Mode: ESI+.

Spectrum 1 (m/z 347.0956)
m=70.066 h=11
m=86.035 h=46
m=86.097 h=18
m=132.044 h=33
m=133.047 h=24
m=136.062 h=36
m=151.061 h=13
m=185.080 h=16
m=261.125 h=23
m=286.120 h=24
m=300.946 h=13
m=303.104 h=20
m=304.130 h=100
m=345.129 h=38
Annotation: Fragments with one fitting formula: 86.097 C5H12N+, 70.066 C4H8N+. Commonly read as 86.097 (leucine or isoleucine immonium), though other structures fit. Formula: undetermined. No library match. It comes off at 5.0 min. Collision energy 40.

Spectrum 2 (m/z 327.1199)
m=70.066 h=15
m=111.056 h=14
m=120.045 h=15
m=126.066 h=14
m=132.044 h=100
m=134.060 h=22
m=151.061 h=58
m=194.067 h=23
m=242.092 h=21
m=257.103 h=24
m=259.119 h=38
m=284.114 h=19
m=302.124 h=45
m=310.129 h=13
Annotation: Fragments with one fitting formula: 126.066 C5H8N3O+, 111.056 C5H7N2O+, 70.066 C4H8N+. Formula: undetermined. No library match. The spectrum may be mixed. It comes off at 5.0 min. Collision energy 40.

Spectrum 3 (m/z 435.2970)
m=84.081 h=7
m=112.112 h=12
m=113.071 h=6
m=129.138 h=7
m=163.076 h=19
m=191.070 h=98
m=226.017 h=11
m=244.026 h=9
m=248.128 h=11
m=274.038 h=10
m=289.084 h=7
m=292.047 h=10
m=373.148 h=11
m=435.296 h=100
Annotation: Fragments with one fitting formula: 113.071 C5H9N2O+, 112.112 C7H14N+, 84.081 C5H10N+. Formula: undetermined. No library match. The spectrum may be mixed. It comes off at 5.0 min. Collision energy 40.

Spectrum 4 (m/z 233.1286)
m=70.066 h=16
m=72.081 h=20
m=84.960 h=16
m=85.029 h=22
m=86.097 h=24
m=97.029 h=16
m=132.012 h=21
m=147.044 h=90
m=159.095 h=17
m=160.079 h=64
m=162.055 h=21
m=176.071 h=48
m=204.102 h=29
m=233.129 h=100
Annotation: Best ion formula, uncertain: C13H17N2O2+. Another ion of the same compound would help confirm this. Confidence 0.77. The spectrum may be mixed. It comes off at 5.0 min. Collision energy 40.
Annotated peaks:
- m/z 70.066 C4H8N+
- m/z 72.081 C4H10N+
- m/z 85.029 C4H5O2+
- m/z 86.097 C5H12N+
- m/z 97.029 C5H5O2+
- m/z 147.044 C9H7O2+ (C4H10N2 lost)
- m/z 162.055 C9H8NO2+ (C4H9N lost)
- m/z 176.071 C10H10NO2+ (C3H7N lost)
- m/z 204.102 C12H14NO2+ (CH3N lost)
- m/z 233.129 C13H17N2O2+ (precursor)

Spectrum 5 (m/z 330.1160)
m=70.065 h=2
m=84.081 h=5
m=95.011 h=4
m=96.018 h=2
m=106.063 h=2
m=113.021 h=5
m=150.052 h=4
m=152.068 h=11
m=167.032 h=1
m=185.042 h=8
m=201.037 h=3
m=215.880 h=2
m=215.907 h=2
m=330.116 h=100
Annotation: Likely formula C12H21NO8 ([M+Na]+, ion C12H21NNaO8+). Confidence 0.87. It comes off at 5.0 min. Collision energy 40.
Annotated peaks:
- m/z 70.065 C4H8N+
- m/z 84.081 C5H10N+
- m/z 95.011 C3H4NaO2+
- m/z 106.063 C5H9NNa+
- m/z 113.021 C3H6NaO3+
- m/z 150.052 C6H9NNaO2+
- m/z 152.068 C6H11NNaO2+
- m/z 167.032 C6H8NaO4+
- m/z 185.042 C6H10NaO5+
- m/z 201.037 C6H10NaO6+
- m/z 330.116 C12H21NNaO8+ (precursor)

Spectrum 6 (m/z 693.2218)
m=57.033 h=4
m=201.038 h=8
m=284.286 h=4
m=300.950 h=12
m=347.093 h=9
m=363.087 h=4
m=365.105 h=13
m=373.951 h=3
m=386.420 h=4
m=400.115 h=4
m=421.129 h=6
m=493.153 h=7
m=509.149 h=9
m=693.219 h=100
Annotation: Likely formula C27H42O19 ([M+Na]+, ion C27H42NaO19+). Confidence 0.89. It comes off at 5.0 min. Collision energy 40.
Annotated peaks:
- m/z 201.038 C6H10NaO6+
- m/z 347.093 C21H15O5+
- m/z 363.087 C21H15O6+
- m/z 365.105 C12H22NaO11+
- m/z 493.153 C18H30NaO14+
- m/z 693.219 C27H42NaO19+ (precursor)

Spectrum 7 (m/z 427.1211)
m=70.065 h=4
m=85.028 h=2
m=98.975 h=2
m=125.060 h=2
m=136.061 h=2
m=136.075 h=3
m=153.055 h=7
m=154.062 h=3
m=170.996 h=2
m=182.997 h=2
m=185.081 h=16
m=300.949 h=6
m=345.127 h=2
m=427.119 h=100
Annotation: Fragments with one fitting formula: 85.028 C4H5O2+, 70.065 C4H8N+. Commonly read as 70.065 (proline immonium), though other structures fit. Formula: undetermined. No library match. It comes off at 5.0 min. Collision energy 40.

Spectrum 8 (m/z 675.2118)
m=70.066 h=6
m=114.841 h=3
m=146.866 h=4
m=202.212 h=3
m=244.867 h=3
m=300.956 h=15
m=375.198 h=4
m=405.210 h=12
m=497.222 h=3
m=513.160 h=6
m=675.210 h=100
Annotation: Mass differences fit C6H10O5 to 513.160. Fragments with one fitting formula: 70.066 C4H8N+. Commonly read as 70.066 (proline immonium), though other structures fit. Formula candidates: C23H40N4O17P+ (70% of fragment height). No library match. The spectrum may be mixed. It comes off at 5.0 min. Collision energy 40.

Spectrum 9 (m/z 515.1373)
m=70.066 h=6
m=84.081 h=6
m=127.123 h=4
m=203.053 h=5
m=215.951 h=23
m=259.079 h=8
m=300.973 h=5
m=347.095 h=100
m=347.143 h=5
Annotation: Likely formula C20H28O14 ([M+Na]+, ion C20H28NaO14+). Confidence 0.81. It comes off at 5.0 min. Collision energy 40.
Annotated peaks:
- m/z 203.053 C6H12NaO6+
- m/z 215.951 C4HNaO9+•
- m/z 259.079 C9H16NaO7+
- m/z 347.095 C12H20NaO10+
Candidates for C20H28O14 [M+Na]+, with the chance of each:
- COc1cc(C(=O)O)ccc1OC1OC(COC2OC(CO)C(O)C(O)C2O)C(O)C(O)C1O (in silico), p=0.10
- none of these, p=0.90

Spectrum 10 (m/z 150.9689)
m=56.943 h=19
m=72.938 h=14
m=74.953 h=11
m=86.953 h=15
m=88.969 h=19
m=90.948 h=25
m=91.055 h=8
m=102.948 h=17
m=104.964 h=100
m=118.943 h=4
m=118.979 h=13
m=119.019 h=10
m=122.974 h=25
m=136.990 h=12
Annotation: Likely inorganic or metal-containing ion. Confidence 0.80. The spectrum may be mixed. It comes off at 5.0 min. Collision energy 40.

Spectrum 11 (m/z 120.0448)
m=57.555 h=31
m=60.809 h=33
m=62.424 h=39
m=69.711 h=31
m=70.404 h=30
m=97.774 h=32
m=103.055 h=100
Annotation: Best ion formula, uncertain: C7H6NO+. Possibly formed in the source. Some main peaks are unassigned, so the spectrum may be mixed. The spectrum may be mixed. It comes off at 5.0 min. Collision energy 40.

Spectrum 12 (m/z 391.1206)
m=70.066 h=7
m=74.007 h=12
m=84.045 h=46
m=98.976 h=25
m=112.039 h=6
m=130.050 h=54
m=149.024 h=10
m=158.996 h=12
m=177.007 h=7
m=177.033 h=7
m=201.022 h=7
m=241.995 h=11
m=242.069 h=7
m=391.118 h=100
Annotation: Fragments with one fitting formula: 130.050 C5H8NO3+, 112.039 C5H6NO2+, 84.045 C4H6NO+, 70.066 C4H8N+. Commonly read as 84.045 (glutamate or glutamine fragment), though other structures fit. Formula candidates: C20H21ClFN2O3+ (84% of fragment height). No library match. The spectrum may be mixed. It comes off at 5.0 min. Collision energy 40.

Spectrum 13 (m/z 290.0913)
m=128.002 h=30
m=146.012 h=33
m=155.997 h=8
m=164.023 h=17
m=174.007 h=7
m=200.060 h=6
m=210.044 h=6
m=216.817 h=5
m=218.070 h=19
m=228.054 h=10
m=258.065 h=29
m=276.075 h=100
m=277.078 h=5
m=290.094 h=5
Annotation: Likely metal adduct ion. Confidence 0.86. It comes off at 5.1 min. Collision energy 40.

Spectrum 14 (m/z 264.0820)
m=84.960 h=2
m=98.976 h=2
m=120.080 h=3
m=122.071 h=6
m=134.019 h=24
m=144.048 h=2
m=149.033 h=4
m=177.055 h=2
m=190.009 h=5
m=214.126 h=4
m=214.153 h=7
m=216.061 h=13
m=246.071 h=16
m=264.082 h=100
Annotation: Mass differences fit H2O to 246.071. Fragments with one fitting formula: 122.071 C6H8N3+, 120.080 C8H10N+. Formula: undetermined. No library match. It comes off at 5.1 min. Collision energy 40.

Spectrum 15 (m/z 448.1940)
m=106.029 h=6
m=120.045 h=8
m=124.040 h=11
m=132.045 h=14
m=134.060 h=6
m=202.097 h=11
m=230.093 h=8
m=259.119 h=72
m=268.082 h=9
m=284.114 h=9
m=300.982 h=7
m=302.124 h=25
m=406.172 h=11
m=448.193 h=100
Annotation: Best ion formula, uncertain: C19H26N7O6+. Confidence 0.63. It comes off at 5.1 min. Collision energy 40.
Annotated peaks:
- m/z 106.029 C6H4NO+
- m/z 120.045 C7H6NO+
- m/z 124.040 C6H6NO2+
- m/z 132.045 C8H6NO+
- m/z 134.060 C8H8NO+
- m/z 202.097 C11H12N3O+
- m/z 230.093 C12H12N3O2+
- m/z 302.124 C14H16N5O3+
- m/z 406.172 C18H24N5O6+ (CH2N2 lost)
- m/z 448.193 C19H26N7O6+ (precursor)
Candidates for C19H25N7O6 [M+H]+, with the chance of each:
- NC1=NC2NCC(CNc3ccc(C(=O)NC(CCC(=O)O)C(=O)O)cc3)NC2C(=O)N1, p=0.18
- none of these, p=0.82

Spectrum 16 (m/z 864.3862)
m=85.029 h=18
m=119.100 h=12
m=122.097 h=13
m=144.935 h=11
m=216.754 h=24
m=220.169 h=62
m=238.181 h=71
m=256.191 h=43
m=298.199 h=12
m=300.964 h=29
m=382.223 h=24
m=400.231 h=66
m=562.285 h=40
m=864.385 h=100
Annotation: Fragments with one fitting formula: 122.097 C8H12N+, 85.029 C4H5O2+. Formula: undetermined. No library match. It comes off at 5.1 min. Collision energy 40.

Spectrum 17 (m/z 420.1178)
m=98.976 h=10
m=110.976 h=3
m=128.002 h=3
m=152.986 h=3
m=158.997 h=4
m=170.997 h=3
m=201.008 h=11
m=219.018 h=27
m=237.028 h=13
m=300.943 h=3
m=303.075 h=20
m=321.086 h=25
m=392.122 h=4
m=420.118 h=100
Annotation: Formula: undetermined. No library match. It comes off at 5.1 min. Collision energy 40.

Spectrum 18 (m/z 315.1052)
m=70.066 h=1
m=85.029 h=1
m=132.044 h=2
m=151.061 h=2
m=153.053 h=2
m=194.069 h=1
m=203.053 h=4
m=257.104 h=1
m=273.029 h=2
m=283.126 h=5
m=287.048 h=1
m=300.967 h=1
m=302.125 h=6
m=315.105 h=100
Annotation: Mass differences fit C6H10O5 to 153.053. Fragments with one fitting formula: 85.029 C4H5O2+, 70.066 C4H8N+. Commonly read as 70.066 (proline immonium), though other structures fit. Formula: undetermined. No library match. It comes off at 5.1 min. Collision energy 40.

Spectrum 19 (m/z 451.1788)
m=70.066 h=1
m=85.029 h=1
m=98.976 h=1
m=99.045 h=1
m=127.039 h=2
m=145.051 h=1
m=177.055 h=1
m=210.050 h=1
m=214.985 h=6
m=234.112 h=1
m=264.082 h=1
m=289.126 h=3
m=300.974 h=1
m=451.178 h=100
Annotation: Mass differences fit C6H10O5 to 289.126. Fragments with one fitting formula: 99.045 C5H7O2+, 85.029 C4H5O2+, 70.066 C4H8N+. Formula: undetermined. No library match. It comes off at 5.1 min. Collision energy 40.

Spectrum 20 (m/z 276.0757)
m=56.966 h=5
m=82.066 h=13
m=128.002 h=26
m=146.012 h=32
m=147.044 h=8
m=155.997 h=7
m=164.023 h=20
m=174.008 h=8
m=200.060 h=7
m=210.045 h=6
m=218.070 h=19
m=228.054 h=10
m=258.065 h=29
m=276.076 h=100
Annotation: Likely calcium adduct ion: CaC9H18NO6+. Confidence 0.83. It comes off at 5.1 min. Collision energy 40.

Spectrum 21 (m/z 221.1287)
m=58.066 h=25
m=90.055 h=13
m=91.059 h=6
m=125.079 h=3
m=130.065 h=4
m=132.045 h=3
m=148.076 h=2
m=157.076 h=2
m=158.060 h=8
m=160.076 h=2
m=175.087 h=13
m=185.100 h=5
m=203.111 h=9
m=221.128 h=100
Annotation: Best ion formula, uncertain: C12H17N2O2+. A better scan would help confirm this. Confidence 0.90. The spectrum may be mixed. It comes off at 5.1 min. Collision energy 40.
Annotated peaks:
- m/z 58.066 C3H8N+
- m/z 90.055 C3H8NO2+
- m/z 130.065 C9H8N+ (C3H9NO2 lost)
- m/z 132.045 C8H6NO+ (C4H11NO lost)
- m/z 148.076 C9H10NO+ (C3H7NO lost)
- m/z 157.076 C10H9N2+ (C2H8O2 lost)
- m/z 158.060 C10H8NO+ (C2H9NO lost)
- m/z 160.076 C10H10NO+ (C2H7NO lost)
- m/z 175.087 C10H11N2O+ (C2H6O lost)
- m/z 221.128 C12H17N2O2+ (precursor)

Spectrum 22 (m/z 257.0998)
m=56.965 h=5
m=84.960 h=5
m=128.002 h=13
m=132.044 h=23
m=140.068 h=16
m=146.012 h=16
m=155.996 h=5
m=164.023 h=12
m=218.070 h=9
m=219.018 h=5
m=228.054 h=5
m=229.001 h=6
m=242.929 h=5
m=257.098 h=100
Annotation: Formula: undetermined. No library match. The spectrum may be mixed. It comes off at 5.1 min. Collision energy 40.

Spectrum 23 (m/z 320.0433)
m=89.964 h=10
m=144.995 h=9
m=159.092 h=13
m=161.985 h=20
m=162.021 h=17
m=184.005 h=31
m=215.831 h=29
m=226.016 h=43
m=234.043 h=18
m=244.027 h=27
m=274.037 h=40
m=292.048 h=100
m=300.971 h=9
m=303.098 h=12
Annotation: Mass differences fit CH2O2 to 274.037, C3H2O3 to 234.043. Formula candidates: C13H11N3O5P+ (63% of fragment height). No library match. It comes off at 5.1 min. Collision energy 40.

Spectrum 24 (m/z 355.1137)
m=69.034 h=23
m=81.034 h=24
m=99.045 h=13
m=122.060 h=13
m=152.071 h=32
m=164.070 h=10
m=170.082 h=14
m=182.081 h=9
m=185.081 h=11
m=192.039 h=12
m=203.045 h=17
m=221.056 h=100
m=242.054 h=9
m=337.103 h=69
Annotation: Best ion formula, uncertain: C15H19N2O8+. Confidence 0.50. The spectrum may be mixed. It comes off at 5.1 min. Collision energy 40.
Annotated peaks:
- m/z 69.034 C4H5O+
- m/z 81.034 C5H5O+
- m/z 99.045 C5H7O2+
- m/z 122.060 C7H8NO+
- m/z 152.071 C8H10NO2+
- m/z 164.070 C9H10NO2+
- m/z 170.082 C8H12NO3+
- m/z 182.081 C9H12NO3+
- m/z 185.081 C9H13O4+
- m/z 203.045 C10H7N2O3+
- m/z 221.056 C10H9N2O4+
- m/z 337.103 C15H17N2O7+ (H2O lost)

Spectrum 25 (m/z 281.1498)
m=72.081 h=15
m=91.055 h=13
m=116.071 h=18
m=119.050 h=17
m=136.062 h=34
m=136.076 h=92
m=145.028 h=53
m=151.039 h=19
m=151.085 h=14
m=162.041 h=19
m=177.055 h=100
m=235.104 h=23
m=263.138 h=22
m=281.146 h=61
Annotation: Formula candidates: C14H21N2O4+ (72% of fragment height). The first would be C14H20N2O4 as [M+H]+. Under C14H21N2O4+: fragments: 177.055 C10H9O3+, 151.039 C8H7O3+, 145.028 C9H5O2+, 136.076 C8H10NO+, 119.050 C8H7O+, 116.071 C5H10NO2+, 91.055 C7H7+, 72.081 C4H10N+. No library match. The spectrum may be mixed. It comes off at 5.1 min. Collision energy 40.

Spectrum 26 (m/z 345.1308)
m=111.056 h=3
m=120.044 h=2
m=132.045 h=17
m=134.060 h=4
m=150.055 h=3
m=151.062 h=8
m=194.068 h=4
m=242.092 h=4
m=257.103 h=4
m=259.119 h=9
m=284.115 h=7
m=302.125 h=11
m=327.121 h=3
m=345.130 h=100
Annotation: Mass differences fit H2O to 327.121, HNCO to 302.125. Formula candidates: C15H17N6O4+ (100% of fragment height). The first would be C15H16N6O4 as [M+H]+. Under C15H17N6O4+: peaks explained: 327.121 C15H15N6O3+, 302.125 C14H16N5O3+, 284.115 C14H14N5O2+, 259.119 C13H15N4O2+, 257.103 C13H13N4O2+, 242.092 C13H12N3O2+, 194.068 C7H8N5O2+, 151.062 C6H7N4O+, 150.055 C8H8NO2+, 134.060 C8H8NO+, 132.045 C8H6NO+, 120.044 C7H6NO+, 111.056 C5H7N2O+. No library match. It comes off at 5.1 min. Collision energy 40.

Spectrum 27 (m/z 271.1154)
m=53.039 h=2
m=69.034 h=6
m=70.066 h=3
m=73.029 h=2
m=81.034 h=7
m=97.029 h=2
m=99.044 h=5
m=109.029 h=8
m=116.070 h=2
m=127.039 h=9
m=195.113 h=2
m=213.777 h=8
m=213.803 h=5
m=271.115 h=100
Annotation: Fragments with one fitting formula: 116.070 C5H10NO2+, 99.044 C5H7O2+, 81.034 C5H5O+, 73.029 C3H5O2+, 70.066 C4H8N+, 69.034 C4H5O+, 53.039 C4H5+. Commonly read as 70.066 (proline immonium), though other structures fit. Formula: undetermined. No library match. It comes off at 5.1 min. Collision energy 40.

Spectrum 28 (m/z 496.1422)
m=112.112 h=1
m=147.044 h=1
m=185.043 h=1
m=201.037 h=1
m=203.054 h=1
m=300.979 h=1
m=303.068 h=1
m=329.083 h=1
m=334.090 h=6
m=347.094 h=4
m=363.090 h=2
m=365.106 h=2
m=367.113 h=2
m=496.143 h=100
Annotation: Likely formula C20H27NO12 ([M+Na]+, ion C20H27NNaO12+). Likely class: Organooxygen compounds. Confidence 0.81. It comes off at 5.1 min. Collision energy 40.
Annotated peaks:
- m/z 112.112 C7H14N+
- m/z 147.044 C9H7O2+
- m/z 185.043 C6H10NaO5+
- m/z 201.037 C6H10NaO6+
- m/z 203.054 C6H12NaO6+
- m/z 300.979 C8H6NaO11+
- m/z 334.090 C14H17NNaO7+
- m/z 347.094 C12H20NaO10+
- m/z 363.090 C12H20NaO11+
- m/z 365.106 C12H22NaO11+
- m/z 367.113 C13H21NO11+•
- m/z 496.143 C20H27NNaO12+ (precursor)

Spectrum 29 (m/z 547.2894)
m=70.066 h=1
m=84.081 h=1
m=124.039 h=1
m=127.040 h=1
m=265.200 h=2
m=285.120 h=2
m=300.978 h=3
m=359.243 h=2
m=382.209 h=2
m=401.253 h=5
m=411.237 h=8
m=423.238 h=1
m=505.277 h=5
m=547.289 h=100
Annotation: [M+Na]+ of C29H40N4O5; a weak lead is COc1cc(C=CC(=O)N(CCCNCCCCNCCCN)C(=O)C=Cc2ccc(O)cc2)ccc1O or something close to it. Another ion of the same compound would help confirm this. Confidence 0.51. It comes off at 5.1 min. Collision energy 40.
Annotated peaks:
- m/z 70.066 C4H8N+
- m/z 84.081 C5H10N+
- m/z 124.039 C6H6NO2+
- m/z 127.040 C6H7O3+
- m/z 265.200 C12H26N4NaO+
- m/z 359.243 C18H32N4NaO2+
- m/z 401.253 C20H34N4NaO3+
- m/z 411.237 C21H32N4NaO3+
- m/z 505.277 C27H38N4NaO4+ (C2H2O lost)
- m/z 547.289 C29H40N4NaO5+ (precursor)

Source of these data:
Source: Triticum aestivum
MS platform: Thermo Q Exactive HF-X Orbitrap
Run details: method: positive polarity, C18; extract: 80% methanol; strain: Zhengmai 7698; material: grain; cultivar: ZM7698; sample source: wheat grains
Project: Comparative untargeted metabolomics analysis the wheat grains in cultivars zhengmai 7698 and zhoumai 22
